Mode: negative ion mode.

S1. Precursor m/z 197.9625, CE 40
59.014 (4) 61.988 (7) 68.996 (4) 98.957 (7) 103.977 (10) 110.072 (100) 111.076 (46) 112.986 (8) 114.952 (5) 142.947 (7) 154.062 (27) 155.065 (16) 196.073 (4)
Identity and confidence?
No confident formula. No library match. The spectrum may be mixed. It comes off at 1.3 min.

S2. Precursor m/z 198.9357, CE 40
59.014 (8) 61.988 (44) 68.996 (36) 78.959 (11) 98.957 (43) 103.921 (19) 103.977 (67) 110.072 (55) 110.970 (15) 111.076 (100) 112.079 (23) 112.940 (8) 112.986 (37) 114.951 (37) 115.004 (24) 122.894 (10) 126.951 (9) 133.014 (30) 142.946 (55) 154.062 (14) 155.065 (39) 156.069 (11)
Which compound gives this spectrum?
Likely inorganic or metal-containing ion. This scan alone may not settle the call. It comes off at 1.3 min.

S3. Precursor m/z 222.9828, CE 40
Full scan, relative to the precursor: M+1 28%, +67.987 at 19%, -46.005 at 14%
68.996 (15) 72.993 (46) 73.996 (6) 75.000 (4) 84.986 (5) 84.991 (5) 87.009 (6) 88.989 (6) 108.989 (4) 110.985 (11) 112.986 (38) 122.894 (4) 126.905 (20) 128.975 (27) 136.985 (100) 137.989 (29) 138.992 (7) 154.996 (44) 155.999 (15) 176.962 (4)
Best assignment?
No confident formula. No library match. It comes off at 1.4 min.

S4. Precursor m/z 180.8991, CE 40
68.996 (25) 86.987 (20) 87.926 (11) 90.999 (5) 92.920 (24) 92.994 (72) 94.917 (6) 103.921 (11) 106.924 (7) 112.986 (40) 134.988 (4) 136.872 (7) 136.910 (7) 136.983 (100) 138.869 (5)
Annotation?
Likely inorganic or metal-containing ion. The spectrum may be mixed. It comes off at 1.4 min.

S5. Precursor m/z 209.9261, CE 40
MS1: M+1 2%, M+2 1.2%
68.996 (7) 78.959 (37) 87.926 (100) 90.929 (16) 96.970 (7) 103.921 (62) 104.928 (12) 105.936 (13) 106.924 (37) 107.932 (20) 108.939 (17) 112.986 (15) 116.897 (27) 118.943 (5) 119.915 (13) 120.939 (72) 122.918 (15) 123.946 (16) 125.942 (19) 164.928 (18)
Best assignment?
Likely inorganic or metal-containing ion. It comes off at 1.4 min.

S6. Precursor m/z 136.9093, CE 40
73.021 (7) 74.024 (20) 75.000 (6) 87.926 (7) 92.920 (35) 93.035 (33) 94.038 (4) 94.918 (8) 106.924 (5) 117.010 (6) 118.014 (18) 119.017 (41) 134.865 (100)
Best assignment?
Likely inorganic or metal-containing ion. This scan alone may not settle the call. The spectrum may be mixed. It comes off at 1.4 min.

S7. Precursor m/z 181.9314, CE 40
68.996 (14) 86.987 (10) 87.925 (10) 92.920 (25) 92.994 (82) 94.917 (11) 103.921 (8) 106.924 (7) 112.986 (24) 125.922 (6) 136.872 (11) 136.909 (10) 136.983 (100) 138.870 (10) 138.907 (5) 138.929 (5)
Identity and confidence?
Likely inorganic or metal-containing ion. It comes off at 1.4 min.

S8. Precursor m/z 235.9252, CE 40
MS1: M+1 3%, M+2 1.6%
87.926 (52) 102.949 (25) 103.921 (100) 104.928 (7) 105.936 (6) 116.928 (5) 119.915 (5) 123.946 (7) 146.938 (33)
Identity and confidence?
Likely inorganic or metal-containing ion. It comes off at 1.4 min.

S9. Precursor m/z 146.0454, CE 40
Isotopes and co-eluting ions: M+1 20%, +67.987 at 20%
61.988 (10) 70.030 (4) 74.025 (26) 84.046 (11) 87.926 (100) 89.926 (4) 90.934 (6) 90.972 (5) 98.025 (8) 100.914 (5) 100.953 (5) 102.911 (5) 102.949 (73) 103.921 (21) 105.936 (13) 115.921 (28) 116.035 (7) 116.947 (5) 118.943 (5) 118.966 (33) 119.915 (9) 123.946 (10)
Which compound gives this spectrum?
No confident formula. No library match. It comes off at 1.4 min.

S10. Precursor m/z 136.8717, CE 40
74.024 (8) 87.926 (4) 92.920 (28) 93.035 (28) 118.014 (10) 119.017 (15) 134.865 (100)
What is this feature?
Likely inorganic or metal-containing ion. The spectrum may be mixed. It comes off at 1.4 min.

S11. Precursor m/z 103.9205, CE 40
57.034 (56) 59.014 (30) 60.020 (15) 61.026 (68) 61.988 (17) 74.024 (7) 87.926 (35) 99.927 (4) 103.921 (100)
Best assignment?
No confident formula. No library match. It comes off at 1.4 min.

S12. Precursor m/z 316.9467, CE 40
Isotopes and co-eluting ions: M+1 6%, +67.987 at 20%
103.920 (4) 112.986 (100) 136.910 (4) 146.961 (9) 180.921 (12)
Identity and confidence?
Likely inorganic or metal-containing ion. It comes off at 1.4 min.

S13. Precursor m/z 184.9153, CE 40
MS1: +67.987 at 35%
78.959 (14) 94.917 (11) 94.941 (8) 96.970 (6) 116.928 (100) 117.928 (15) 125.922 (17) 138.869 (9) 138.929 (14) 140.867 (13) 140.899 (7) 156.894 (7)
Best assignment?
Likely inorganic or metal-containing ion. It comes off at 1.4 min.

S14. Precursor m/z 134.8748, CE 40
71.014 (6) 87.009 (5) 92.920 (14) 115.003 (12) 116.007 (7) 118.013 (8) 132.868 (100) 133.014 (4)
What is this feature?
No confident formula. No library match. The spectrum may be mixed. It comes off at 1.4 min.

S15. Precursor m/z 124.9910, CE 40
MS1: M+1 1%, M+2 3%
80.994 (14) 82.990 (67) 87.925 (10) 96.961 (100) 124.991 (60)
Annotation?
[M-H]- of C2H6O4S; a weak lead is Isethionic acid, O=S(=O)(O)CCO or something close to it. It comes off at 1.4 min.
Peak assignments: 96.961 HO4S- | 124.991 precursor
Possible structures for C2H6O4S [M-H]- (probability): Isethionic acid, O=S(=O)(O)CCO 0.43 | Ethyl sulfate, CCOS(=O)(=O)O 0.20 | something else 0.37

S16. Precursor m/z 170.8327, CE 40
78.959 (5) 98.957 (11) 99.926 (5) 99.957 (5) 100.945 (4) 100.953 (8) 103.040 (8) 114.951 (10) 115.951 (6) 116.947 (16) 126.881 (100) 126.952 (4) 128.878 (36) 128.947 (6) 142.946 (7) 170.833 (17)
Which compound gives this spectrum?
Likely inorganic or metal-containing ion. The spectrum may be mixed. It comes off at 1.4 min.

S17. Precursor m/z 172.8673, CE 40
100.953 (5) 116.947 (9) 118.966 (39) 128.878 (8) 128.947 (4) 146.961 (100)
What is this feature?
Likely inorganic or metal-containing ion. The spectrum may be mixed. It comes off at 1.4 min.

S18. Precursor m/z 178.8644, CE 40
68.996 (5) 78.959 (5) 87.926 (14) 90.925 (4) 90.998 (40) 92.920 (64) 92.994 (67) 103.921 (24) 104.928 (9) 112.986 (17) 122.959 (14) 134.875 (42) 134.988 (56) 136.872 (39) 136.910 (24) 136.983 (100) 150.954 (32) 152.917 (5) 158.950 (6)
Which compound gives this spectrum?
Likely inorganic or metal-containing ion. The spectrum may be mixed. It comes off at 1.4 min.

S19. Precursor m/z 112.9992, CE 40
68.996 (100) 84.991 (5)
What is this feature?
Best ion formula, uncertain: C3HN2O3-. This scan alone may not settle the call. Much of the strong signal is not assigned to this ion. The spectrum may be mixed. It comes off at 1.4 min.

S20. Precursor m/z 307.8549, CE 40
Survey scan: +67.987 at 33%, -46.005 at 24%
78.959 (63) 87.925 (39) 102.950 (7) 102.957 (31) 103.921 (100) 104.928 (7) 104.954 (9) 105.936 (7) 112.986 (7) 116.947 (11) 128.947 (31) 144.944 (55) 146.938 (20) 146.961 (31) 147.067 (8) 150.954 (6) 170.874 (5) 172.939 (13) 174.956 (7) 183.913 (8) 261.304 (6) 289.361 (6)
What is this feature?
Likely inorganic or metal-containing ion. It comes off at 1.4 min.

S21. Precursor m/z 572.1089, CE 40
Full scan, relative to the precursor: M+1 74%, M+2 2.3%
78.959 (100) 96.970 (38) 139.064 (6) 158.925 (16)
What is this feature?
Likely inorganic or metal-containing ion. It comes off at 1.5 min.

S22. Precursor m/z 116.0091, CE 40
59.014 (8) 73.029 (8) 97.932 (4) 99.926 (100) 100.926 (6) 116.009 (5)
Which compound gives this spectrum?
No confident formula. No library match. The spectrum may be mixed. It comes off at 1.5 min.

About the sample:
Organism or sample type: Caenorhabditis elegans
Preparation in this study: Pooled samples resuspended in 120 uL water; HSS T3 UPLC, water/acetonitrile with 0.1% formic acid gradient; Q Exactive Orbitrap, positive and negative, 70-1000 m/z, data-dependent MS/MS.
Sample: method: negative mode; fraction: 4-4.5 min; treatment: heat shock; fractionation: fraction 4-4.5 min
Title: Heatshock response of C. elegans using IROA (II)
